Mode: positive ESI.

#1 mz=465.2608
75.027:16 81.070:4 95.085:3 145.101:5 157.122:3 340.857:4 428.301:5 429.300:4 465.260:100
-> Ion formula probably C27H38NaO5+. Another ion of the same compound would help confirm this. Observed at 275 s.

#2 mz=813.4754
82.899:2 385.199:6[C21H30NaO5+] 403.209:100[C21H32NaO6+] 404.213:13 415.245:4[C23H36NaO5+] 433.256:43[C23H38NaO6+] 434.260:4 537.719:3 630.257:3
-> C44H70NaO12+; most likely C44H70O12 as [M+Na]+. No structure assigned. (p = 0.72). Observed at 187 s.
Possible structures for C44H70O12 [M+Na]+ (probability): C=C1C(O)C2OC3(CCC(C=CC(C)C4CC(C)=CC5(OC(CC(C)(O)CO)CCC5O)O4)O3)CCC2OC1C(O)CC(C)C1OC2(CCCCO2)CCC1C: 16% | CCC1CC2CCC(O2)C(C)C(=O)OC(C)CC2C=CC(O2)C(C)C(=O)OC(C(C)C)CC2CCC(O2)C(C)C(=O)OC(CC)CC2CCC(O2)C(C)C(=O)O1 (in silico): 13% | other: 71%

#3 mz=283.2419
66.932:9 81.071:8[C6H9+] 83.086:7[C6H11+] 95.086:10[C7H11+] 135.116:11[C10H15+] 142.056:7 147.117:11[C11H15+] 173.133:15[C13H17+] 187.148:9[C14H19+ (C7H12 lost)] 189.164:12[C14H21+ (C7H10 lost)] 243.136:19 283.241:100[C21H31+ (precursor)]
-> Ion formula probably C21H31+. (p = 0.62). Observed at 368 s.

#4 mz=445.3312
81.070:50[C6H9+] 99.081:78[C6H11O+] 107.086:16[C8H11+] 109.101:42[C8H13+] 202.084:10 301.217:10[C20H29O2+] 327.232:12[C22H31O2+] 329.247:100 330.251:13 353.248:15 409.312:28 427.320:75[C28H43O3+ (H2O lost)] 428.321:15 445.331:13[C28H45O4+ (precursor)]
-> C28H45O4+; most likely C28H44O4 as [M+H]+. No structure assigned. Class: Steroids and steroid derivatives. (p = 0.80). Observed at 235 s.

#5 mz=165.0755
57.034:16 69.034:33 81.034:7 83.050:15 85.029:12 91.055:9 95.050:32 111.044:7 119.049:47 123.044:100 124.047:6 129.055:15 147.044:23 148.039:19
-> C6H13O5+; most likely C6H12O5 as [M+H]+. No structure assigned. Some main peaks are unassigned, so the spectrum may be mixed. Observed at 25 s.

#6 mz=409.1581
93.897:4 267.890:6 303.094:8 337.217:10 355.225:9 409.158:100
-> The ion is C17H26N2NaO8+. Another ion of the same compound would help confirm this. Observed at 162 s.

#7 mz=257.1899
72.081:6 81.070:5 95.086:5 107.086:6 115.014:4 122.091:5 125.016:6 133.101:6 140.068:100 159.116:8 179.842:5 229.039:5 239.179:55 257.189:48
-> The ion is C18H25O+. Observed at 175 s.

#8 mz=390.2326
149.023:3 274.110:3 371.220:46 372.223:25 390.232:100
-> Tentatively Arbaprostil, CCCCCC(C)(O)C=CC1C(O)CC(=O)C1CC=CCCCC(=O)O (C21H34O5, [M+Na]+). Class: Fatty Acyls. The selected precursor is its M+1 isotope peak. (p = 0.60). Observed at 192 s.

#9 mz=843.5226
109.913:2 131.111:2 335.186:3 346.764:3 415.248:13[C25H35O5+] 433.256:100[C23H38NaO6+] 434.259:10
-> Ion formula probably C46H76NaO12+. (p = 0.73). Observed at 188 s.

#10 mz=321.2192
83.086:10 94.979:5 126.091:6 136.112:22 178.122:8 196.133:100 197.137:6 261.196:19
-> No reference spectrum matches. No formula scored well. Small ions: 136.112 C9H14N+, 126.091 C7H12NO+, 83.086 C6H11+. Observed at 259 s.

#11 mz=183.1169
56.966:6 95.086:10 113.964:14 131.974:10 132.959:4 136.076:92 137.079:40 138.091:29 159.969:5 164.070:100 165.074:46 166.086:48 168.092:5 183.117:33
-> Ion formula probably C14H15+. May be an in-source fragment. Some main peaks are unassigned, so the spectrum may be mixed. Observed at 200 s.

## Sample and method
Organism: Rattus norvegicus
Acquired on: Q Exactive
Study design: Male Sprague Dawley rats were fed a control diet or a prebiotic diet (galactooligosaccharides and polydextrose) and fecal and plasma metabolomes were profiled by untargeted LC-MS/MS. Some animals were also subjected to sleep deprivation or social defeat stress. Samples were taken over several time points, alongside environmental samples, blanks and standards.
This injection: method: C18 reverse phase, positive mode, Q Exactive; sleep: sleep deprivation; material: feces; extract: methanol-water methanol-water (1:1); latitude and longitude as deposited: 42.06 N, 87.67 W; strain: Sprague Dawley; treatment: prebiotic diet (GOS and polydextrose); time: time point 3
Dataset: ONR Primary - Stool and Plasma
Repository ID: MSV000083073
